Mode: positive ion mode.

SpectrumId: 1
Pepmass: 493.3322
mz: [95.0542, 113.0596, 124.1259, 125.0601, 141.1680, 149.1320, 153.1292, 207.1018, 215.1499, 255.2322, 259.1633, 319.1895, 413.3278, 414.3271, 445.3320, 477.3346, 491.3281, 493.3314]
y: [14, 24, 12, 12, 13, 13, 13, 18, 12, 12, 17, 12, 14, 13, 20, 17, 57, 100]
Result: Best ion formula, uncertain: C30H46NaO4+. Another ion of the same compound would help confirm this. Retention 7.4 min.

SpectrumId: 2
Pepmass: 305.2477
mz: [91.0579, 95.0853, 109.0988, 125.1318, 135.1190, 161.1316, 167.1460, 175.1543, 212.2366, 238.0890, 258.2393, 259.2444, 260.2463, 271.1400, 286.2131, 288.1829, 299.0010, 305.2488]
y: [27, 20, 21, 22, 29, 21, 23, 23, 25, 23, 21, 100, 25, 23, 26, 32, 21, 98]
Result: Fragment formulas: 161.1316 C12H17+, 125.1318 C9H17+. Composition C20H33O2+; not identified further. Much of the strong signal is not assigned to this ion. Retention 7.4 min.

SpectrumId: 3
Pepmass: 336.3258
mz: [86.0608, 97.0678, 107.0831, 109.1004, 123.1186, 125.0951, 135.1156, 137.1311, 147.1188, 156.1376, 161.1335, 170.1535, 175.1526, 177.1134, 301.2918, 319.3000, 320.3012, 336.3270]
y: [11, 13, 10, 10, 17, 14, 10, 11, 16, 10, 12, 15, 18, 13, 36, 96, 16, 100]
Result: Tentatively the lipid FA 22:2 amide (C22H41NO, [M+H]+). A better scan would help confirm this. (p = 0.65). Retention 7.2 min.

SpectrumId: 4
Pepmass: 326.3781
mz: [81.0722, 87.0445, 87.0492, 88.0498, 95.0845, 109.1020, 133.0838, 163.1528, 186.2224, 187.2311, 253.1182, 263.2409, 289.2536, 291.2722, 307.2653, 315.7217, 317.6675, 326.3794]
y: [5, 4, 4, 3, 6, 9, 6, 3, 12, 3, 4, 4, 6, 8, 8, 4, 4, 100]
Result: Best ion formula, uncertain: C22H48N+. Retention 7.2 min.

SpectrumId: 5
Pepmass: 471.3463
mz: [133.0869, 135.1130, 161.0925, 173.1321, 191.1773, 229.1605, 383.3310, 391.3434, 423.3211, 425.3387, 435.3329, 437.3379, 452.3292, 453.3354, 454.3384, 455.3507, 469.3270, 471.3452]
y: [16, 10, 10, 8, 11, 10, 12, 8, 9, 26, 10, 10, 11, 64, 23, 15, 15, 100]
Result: Best ion formula, uncertain: C30H47O4+. Retention 7.4 min.

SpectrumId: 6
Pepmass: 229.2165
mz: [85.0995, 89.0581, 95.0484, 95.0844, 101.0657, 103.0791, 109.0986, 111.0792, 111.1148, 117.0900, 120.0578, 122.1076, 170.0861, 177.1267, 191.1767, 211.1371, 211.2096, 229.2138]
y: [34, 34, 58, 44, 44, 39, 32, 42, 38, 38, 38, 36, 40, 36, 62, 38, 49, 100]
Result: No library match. Formula: undetermined. Retention 7.3 min.

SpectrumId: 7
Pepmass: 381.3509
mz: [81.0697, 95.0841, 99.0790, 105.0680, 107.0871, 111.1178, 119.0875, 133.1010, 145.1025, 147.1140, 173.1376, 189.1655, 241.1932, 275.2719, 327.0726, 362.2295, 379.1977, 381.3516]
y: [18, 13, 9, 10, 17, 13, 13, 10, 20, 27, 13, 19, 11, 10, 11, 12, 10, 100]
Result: Best ion formula, uncertain: C28H45+. A better scan would help confirm this. Retention 7.2 min.

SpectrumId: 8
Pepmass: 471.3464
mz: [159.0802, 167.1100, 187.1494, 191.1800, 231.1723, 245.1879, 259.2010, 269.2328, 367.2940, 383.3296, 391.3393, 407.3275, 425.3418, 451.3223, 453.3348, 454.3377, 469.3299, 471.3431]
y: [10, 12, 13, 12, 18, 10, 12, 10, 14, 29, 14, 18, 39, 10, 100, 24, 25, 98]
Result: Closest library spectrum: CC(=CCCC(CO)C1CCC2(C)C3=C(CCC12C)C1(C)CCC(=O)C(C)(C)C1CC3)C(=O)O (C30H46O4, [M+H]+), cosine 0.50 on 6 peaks; too weak to name it. Formula: undetermined. Neutral losses: H2O to 453.3348, CH2O2 to 425.3418. Retention 7.5 min.

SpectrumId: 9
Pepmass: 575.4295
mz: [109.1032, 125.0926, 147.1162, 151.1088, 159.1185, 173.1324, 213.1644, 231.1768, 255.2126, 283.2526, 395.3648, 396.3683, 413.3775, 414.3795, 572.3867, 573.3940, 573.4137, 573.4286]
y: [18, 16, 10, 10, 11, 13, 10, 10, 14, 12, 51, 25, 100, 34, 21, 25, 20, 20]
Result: Best ion formula, uncertain: C35H59O6+. Retention 7.1 min.

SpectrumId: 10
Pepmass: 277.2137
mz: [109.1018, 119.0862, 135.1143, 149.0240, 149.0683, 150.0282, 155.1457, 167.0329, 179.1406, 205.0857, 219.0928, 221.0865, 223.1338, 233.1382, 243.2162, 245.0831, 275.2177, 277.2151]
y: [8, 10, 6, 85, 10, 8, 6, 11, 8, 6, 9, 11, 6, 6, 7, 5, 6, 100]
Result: Best ion formula, uncertain: C16H30NaO2+. Another ion of the same compound would help confirm this. Much of the strong signal is not assigned to this ion. Retention 7.5 min.

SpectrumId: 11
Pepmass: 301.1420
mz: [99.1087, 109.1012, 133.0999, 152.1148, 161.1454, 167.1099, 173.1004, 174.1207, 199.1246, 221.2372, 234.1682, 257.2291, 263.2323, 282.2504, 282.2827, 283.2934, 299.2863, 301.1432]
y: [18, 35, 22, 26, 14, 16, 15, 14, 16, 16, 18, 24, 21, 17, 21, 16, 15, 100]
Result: Best ion formula, uncertain: C16H22NaO4+. A better scan would help confirm this. Much of the strong signal is not assigned to this ion. Retention 7.3 min.

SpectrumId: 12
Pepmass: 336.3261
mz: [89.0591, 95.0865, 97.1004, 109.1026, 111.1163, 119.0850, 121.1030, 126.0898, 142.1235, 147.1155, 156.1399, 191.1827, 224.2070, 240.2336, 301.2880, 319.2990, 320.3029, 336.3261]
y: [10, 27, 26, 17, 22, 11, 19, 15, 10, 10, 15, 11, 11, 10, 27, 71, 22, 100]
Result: Best ion formula, uncertain: C22H42NO+. A better scan would help confirm this. Retention 7.2 min.

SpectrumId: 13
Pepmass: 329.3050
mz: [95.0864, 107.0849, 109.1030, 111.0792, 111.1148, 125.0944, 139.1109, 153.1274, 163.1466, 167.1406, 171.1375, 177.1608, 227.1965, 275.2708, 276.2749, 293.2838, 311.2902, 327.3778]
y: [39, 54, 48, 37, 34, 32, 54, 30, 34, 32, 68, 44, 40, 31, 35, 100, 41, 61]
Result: Composition C20H41O3+; not identified further. Much of the strong signal is not assigned to this ion. Retention 7.3 min.

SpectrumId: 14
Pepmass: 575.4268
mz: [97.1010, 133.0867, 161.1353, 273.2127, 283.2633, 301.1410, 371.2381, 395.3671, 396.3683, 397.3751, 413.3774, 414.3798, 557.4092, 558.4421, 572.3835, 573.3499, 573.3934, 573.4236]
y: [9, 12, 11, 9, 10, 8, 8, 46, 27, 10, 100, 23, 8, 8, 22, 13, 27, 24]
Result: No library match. Formula: undetermined. By mass alone: 133.0867 C6H13O3+, 97.1010 C7H13+. Retention 7.2 min.

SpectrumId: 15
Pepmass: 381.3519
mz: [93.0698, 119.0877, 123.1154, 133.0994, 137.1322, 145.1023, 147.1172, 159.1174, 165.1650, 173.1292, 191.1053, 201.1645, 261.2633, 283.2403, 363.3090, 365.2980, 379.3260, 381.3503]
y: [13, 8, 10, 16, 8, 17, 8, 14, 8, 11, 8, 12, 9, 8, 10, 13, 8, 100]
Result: Best ion formula, uncertain: C28H45+. Retention 7.2 min.

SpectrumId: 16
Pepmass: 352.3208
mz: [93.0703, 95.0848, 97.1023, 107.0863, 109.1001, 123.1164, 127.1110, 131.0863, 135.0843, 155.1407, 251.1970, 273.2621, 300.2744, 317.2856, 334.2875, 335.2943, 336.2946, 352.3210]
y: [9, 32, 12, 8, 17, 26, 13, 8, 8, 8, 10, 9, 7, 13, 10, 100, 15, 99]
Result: Best ion formula, uncertain: C22H42NO2+. (p = 0.89). Retention 7.3 min.

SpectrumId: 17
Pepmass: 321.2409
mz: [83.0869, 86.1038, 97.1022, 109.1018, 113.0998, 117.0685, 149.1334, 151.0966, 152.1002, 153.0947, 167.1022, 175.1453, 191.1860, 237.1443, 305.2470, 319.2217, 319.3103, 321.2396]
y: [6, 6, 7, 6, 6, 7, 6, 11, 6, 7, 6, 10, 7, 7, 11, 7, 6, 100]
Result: Composition C18H34NaO3+; not identified further. Another ion of the same compound would help confirm this. Retention 7.1 min.

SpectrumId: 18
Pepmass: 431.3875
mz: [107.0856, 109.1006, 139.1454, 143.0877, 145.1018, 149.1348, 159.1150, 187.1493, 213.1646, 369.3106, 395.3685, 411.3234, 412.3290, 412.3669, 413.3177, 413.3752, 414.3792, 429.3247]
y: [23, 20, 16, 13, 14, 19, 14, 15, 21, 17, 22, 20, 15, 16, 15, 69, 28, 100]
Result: Composition C29H51O2+; not identified further. A better scan would help confirm this. Much of the strong signal is not assigned to this ion. Retention 7.2 min.

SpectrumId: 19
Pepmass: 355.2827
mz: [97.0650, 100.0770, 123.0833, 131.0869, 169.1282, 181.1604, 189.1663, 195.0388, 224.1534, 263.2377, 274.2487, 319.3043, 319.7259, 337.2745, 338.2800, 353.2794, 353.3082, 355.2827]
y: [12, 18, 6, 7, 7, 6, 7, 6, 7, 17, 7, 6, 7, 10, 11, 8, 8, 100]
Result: Best ion formula, uncertain: C21H39O4+. A better scan would help confirm this. Retention 7.2 min.

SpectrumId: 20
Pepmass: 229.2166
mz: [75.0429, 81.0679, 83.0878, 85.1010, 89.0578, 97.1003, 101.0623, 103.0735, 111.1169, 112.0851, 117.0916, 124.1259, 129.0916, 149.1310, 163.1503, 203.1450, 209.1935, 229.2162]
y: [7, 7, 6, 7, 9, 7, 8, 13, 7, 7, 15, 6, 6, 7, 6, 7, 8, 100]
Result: Composition C14H29O2+; not identified further. Retention 7.3 min.

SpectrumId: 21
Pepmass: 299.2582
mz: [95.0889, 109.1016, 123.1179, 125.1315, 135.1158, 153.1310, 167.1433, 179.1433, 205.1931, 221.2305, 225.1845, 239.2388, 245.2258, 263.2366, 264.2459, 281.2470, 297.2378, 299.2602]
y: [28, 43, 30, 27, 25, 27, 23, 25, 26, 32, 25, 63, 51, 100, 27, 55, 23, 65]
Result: Ion C18H35O3+, likely [M+H]+ of C18H34O3; structure open. Retention 7.1 min.

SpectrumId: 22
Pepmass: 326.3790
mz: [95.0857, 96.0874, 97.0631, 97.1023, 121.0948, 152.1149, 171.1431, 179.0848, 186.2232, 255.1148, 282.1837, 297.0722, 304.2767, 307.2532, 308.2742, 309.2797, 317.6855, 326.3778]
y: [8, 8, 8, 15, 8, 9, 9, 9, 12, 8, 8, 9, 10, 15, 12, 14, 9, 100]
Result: Best ion formula, uncertain: C22H48N+. Retention 7.4 min.

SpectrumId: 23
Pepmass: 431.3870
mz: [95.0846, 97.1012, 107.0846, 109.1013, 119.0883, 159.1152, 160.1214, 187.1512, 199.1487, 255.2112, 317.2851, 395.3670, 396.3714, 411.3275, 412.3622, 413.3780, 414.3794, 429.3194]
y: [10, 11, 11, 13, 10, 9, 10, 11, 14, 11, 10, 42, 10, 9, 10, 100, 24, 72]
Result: Best ion formula, uncertain: C29H51O2+. (p = 0.57). Retention 7.1 min.

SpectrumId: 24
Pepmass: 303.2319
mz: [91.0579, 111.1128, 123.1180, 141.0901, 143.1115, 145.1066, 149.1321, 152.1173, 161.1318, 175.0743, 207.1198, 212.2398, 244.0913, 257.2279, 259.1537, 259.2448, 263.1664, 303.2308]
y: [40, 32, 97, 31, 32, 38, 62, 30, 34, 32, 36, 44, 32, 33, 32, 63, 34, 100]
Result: Composition C20H31O2+; not identified further. Much of the strong signal is not assigned to this ion. Retention 7.4 min.

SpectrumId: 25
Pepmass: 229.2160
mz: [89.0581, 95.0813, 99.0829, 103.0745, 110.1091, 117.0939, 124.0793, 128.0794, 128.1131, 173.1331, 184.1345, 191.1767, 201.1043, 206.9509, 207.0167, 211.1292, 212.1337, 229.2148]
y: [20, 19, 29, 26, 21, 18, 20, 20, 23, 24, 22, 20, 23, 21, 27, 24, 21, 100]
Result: Best ion formula, uncertain: C14H29O2+. Much of the strong signal is not assigned to this ion. Retention 7.3 min.

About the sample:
Listed for the study as a whole: Homo sapiens, environmental samples
MS platform: maXis
Preparation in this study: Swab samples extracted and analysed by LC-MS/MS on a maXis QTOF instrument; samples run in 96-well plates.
Material: house floor surface
Dataset: Amazon skin and environmental samples
